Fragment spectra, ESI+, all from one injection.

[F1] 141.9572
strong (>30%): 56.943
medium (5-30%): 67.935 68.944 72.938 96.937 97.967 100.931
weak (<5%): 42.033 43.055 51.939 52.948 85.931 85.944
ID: Reads as inorganic or metal-containing ion. Estimated probability 0.80.

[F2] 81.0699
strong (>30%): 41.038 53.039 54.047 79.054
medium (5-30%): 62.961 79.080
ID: The ion at 41.038 would be the monomer if this is a proton-bound dimer. Losses from the precursor: C2H4 to 53.039. Fragments with one fitting formula: 79.054 C6H7+, 41.038 C3H5+.

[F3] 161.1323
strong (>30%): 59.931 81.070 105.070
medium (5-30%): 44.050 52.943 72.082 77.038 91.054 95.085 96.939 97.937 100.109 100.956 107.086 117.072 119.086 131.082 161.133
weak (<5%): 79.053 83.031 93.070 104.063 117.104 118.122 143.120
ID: Tentative composition C12H17+. Much of the strong signal is not assigned to this ion.

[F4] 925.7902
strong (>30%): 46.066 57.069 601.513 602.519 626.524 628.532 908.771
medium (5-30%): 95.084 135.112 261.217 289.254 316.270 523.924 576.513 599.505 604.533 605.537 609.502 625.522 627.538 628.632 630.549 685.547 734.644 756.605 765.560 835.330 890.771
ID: Fragments with one fitting formula: 135.112 C5H15N2O2+, 57.069 C4H9+.

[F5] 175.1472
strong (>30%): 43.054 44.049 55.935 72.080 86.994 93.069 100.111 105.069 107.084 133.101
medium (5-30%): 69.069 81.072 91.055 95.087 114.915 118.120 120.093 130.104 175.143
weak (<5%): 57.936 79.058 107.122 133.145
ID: Losses from the precursor: C3H6 to 133.101, C5H8 to 107.084. Fragments with one fitting formula: 133.101 C10H13+, 105.069 C8H9+, 69.069 C5H9+, 43.054 C3H7+.

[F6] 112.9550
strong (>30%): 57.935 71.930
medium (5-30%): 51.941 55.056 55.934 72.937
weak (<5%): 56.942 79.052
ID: Reads as inorganic or metal-containing ion. Estimated probability 0.80.

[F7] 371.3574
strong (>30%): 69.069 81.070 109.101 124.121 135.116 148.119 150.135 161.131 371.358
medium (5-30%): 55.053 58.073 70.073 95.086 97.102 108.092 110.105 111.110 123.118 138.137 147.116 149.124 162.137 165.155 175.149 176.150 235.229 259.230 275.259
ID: Fragments with one fitting formula: 147.116 C11H15+, 135.116 C10H15+, 109.101 C8H13+, 95.086 C7H11+, 81.070 C6H9+, 69.069 C5H9+.

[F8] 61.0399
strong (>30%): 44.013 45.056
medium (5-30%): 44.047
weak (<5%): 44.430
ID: Tentative composition CH5N2O+.

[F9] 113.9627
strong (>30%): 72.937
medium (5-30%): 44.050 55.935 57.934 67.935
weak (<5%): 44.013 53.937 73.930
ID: Reads as inorganic or metal-containing ion. Estimated probability 0.80.

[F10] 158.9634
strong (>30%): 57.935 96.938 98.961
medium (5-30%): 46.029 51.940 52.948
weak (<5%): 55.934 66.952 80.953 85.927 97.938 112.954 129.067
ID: Reads as inorganic or metal-containing ion. Estimated probability 0.80.

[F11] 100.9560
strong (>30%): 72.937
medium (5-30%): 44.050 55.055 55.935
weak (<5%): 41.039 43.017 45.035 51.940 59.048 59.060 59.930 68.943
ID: Reads as inorganic or metal-containing ion. Estimated probability 0.80.

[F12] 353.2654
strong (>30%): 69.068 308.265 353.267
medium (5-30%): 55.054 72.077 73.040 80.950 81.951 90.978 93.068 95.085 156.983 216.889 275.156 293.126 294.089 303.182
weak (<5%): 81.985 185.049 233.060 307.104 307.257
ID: Fragments with one fitting formula: 73.040 C2H5N2O+, 55.054 C4H7+.

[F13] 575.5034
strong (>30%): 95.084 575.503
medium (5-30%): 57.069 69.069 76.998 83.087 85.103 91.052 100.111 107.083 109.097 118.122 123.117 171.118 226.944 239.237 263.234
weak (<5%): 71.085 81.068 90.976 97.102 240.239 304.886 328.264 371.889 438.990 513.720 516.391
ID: The ion is C37H67O4+.

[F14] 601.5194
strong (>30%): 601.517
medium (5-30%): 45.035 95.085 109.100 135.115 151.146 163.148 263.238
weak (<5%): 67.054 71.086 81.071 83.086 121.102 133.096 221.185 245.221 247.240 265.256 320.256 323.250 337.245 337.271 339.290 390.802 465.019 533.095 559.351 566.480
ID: Tentative composition C39H69O4+.

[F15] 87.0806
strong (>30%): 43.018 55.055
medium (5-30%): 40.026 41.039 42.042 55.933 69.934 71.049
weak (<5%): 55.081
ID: Tentative composition C5H11O+. This spectrum alone may not be enough to confirm it. Estimated probability 0.65.
Candidates for C5H10O [M+H]+, with the chance of each: 6% 2-Pentanone, CCCC(C)=O | 3% PRENOL, CC(C)=CCO | 3% 2-penten-1-ol, CCC=CCO | 88% something else
Assigned peaks: 41.039: C3H5+ | 43.018: C2H3O+ | 55.055: C4H7+ | 71.049: C4H7O+

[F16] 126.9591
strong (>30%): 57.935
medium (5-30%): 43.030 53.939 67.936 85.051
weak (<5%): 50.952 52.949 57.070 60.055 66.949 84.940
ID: Reads as inorganic or metal-containing ion. Estimated probability 0.80.

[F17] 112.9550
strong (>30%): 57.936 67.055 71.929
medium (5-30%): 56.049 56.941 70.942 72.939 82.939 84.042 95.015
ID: Reads as inorganic or metal-containing ion. Estimated probability 0.80.

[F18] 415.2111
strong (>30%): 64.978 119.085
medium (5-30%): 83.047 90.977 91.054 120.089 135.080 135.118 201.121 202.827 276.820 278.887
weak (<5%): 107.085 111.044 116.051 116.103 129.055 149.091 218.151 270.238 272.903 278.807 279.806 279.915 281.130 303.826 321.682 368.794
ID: C24H31O6+; most likely C24H30O6 as [M+H]+. No structure assigned. Estimated probability 0.81.
Candidates for C24H32O7 [M+H-H2O]+, with the chance of each: 10% COCC(Cc1ccc(OC)c(OC)c1)C(COC)Cc1cc(OC)c2c(c1)OCO2 | 90% something else
Assigned peaks: 91.054: C7H7+ | 119.085: C9H11+ | 129.055: C6H9O3+ | 135.080: C9H11O+ | 135.118: C10H15+

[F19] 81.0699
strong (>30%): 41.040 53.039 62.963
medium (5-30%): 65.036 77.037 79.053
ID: The ion at 41.040 would be the monomer if this is a proton-bound dimer. Losses from the precursor: C2H4 to 53.039. Fragments with one fitting formula: 53.039 C4H5+.

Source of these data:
Organism or sample type: Homo sapiens
Mass spectrometer: 6545 Q-TOF LC/MS
Title: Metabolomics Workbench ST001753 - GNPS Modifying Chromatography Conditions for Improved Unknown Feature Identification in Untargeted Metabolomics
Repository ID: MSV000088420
